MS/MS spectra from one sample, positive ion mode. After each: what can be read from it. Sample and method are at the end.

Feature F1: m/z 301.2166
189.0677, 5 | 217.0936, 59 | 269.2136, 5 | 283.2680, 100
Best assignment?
Ion formula C20H29O2+; adduct and structure open. This scan alone may not settle the call. Much of the strong signal is not assigned to this ion. RT = 19.3 min

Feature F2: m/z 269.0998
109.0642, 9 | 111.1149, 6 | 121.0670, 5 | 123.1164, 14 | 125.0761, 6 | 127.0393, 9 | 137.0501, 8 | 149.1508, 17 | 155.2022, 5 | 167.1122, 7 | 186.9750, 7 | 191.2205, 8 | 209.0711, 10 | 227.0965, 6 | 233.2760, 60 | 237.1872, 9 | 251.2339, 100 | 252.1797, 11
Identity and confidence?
Ion formula probably C17H17OS+. This scan alone may not settle the call. Much of the strong signal is not assigned to this ion. RT = 19.5 min

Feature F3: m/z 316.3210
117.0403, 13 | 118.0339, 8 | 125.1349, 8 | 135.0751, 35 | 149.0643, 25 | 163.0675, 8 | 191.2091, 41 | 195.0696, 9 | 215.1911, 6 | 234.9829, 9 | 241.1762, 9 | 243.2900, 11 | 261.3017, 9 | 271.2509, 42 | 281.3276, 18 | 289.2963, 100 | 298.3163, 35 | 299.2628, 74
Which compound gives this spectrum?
Ion formula probably C19H42NO2+. RT = 19.7 min

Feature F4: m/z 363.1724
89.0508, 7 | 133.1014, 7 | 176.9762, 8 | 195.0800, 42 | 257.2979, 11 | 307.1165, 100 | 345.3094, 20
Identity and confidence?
Ion formula probably C20H28O4P+. Much of the strong signal is not assigned to this ion. RT = 19.4 min

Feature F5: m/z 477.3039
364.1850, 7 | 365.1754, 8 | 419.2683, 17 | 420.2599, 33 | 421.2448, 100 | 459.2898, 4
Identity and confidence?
Ion formula probably C28H44O4P+. The selected precursor is its M+2 isotope peak. RT = 19.2 min

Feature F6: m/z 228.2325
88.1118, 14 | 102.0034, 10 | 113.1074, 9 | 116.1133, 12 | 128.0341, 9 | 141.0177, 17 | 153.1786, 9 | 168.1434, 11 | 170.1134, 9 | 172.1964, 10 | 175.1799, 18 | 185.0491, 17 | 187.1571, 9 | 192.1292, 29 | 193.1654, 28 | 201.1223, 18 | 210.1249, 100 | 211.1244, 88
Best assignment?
Ion formula probably C14H30NO+. This scan alone may not settle the call. Much of the strong signal is not assigned to this ion. RT = 19.8 min

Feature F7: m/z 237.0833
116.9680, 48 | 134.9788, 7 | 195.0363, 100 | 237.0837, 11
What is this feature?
Probably not a sample metabolite as such: calcium adduct ion, CaC8H21O3S+. RT = 19.3 min

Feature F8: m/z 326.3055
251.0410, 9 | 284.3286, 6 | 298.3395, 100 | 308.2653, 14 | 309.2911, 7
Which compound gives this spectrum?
Ion formula C20H40NO2+; adduct and structure open. This scan alone may not settle the call. Much of the strong signal is not assigned to this ion. RT = 19.4 min

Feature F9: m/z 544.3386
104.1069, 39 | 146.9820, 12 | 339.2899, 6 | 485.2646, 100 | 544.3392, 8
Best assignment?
Ion formula probably C28H51NO7P+. RT = 19.8 min

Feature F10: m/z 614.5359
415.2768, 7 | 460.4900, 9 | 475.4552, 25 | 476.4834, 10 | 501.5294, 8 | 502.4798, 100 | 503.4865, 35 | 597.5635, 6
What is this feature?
Reads as inorganic or metal-containing ion. This scan alone may not settle the call. RT = 19.4 min

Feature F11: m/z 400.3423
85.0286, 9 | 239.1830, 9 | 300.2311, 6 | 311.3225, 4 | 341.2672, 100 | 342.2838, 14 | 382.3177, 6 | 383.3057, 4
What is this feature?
Ion formula probably C23H46NO4+. RT = 19.6 min

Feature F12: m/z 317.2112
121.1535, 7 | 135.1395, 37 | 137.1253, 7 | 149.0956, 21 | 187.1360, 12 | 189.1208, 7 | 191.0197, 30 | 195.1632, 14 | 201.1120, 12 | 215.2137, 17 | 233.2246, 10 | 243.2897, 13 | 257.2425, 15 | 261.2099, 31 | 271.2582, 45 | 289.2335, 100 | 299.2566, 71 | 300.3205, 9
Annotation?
Ion formula C20H29O3+; adduct and structure open. This scan alone may not settle the call. RT = 19.7 min

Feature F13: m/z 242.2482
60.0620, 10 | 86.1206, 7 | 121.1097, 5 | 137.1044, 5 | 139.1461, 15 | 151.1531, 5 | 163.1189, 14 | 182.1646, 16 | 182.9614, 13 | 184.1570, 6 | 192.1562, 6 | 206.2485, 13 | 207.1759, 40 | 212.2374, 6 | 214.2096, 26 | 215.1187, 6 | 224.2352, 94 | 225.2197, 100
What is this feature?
Ion formula probably C15H32NO+. This scan alone may not settle the call. RT = 19.7 min

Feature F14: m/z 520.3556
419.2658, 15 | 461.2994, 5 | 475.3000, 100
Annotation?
Ion formula probably C30H51NO4P+. This scan alone may not settle the call. RT = 19.2 min

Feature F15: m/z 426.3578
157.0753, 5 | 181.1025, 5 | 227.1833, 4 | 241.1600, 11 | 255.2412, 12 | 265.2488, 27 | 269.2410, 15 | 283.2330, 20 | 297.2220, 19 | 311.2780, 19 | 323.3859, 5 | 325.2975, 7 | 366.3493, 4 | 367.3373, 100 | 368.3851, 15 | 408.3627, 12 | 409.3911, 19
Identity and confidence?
Ion formula C25H48NO4+; adduct and structure open. This scan alone may not settle the call. RT = 19.6 min

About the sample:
Species: Homo sapiens
Instrument: LTQ Orbitrap Velos
Treatment: MERS-CoV delta16 mutant infection
Time: 0 hours
Method: lipidomics, positive mode
Material: Calu-3 2B4 cells
Data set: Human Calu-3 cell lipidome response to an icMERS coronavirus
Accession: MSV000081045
